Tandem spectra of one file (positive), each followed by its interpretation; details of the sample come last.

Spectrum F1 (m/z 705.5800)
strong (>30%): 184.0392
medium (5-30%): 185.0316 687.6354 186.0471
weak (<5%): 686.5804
Best ion formula, uncertain: C40H82O7P+. This scan alone may not settle the call. Some main peaks are unassigned, so the spectrum may be mixed. Retention 18.4 min.

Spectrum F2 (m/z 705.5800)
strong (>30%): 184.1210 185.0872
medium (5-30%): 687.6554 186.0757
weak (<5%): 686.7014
Best ion formula, uncertain: C40H82O7P+. This scan alone may not settle the call. Some main peaks are unassigned, so the spectrum may be mixed. Retention 18.5 min.

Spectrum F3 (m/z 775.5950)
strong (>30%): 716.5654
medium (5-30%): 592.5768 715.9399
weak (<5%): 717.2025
Best ion formula, uncertain: C42H84N2O8P+. This scan alone may not settle the call. Retention 19.5 min.

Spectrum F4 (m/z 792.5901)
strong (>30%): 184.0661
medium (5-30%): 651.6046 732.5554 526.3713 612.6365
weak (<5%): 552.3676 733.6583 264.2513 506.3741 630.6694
Best ion formula, uncertain: C46H83NO7P+. This scan alone may not settle the call. Retention 19.9 min.

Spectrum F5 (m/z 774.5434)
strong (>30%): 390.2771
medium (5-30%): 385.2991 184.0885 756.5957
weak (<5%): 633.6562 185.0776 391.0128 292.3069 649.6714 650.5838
Best ion formula, uncertain: C45H77NO7P+. This scan alone may not settle the call. (p = 0.70). Retention 20.0 min.
Annotated peaks: 385.2991 = C25H39NO2+•; 390.2771 = C20H41NO4P+

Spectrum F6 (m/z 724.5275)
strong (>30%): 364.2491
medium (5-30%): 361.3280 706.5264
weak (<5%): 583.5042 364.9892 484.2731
Ion formula C41H75NO7P+; adduct and structure open. Likely class: Glycerophospholipids. This scan alone may not settle the call. (p = 0.98). Retention 20.3 min.
Annotated peaks: 364.2491 = C21H34NO4+

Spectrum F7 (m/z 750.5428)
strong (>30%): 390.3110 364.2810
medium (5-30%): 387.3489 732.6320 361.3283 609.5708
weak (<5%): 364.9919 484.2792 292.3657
Best ion formula, uncertain: C43H77NO7P+. This scan alone may not settle the call. Retention 20.4 min.

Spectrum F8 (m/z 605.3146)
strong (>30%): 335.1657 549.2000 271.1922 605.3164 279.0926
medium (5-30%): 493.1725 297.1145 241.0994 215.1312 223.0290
Ion formula C33H51O6P2+; adduct and structure open. This scan alone may not settle the call. Retention 20.5 min.

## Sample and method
Mass spectrometer: LTQ Velos ETD
Study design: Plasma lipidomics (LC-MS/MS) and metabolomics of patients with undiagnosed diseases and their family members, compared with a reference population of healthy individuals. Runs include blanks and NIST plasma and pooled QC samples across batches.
Run type: pooled QC
Method: LC-MS/MS lipidomics, positive mode
Title: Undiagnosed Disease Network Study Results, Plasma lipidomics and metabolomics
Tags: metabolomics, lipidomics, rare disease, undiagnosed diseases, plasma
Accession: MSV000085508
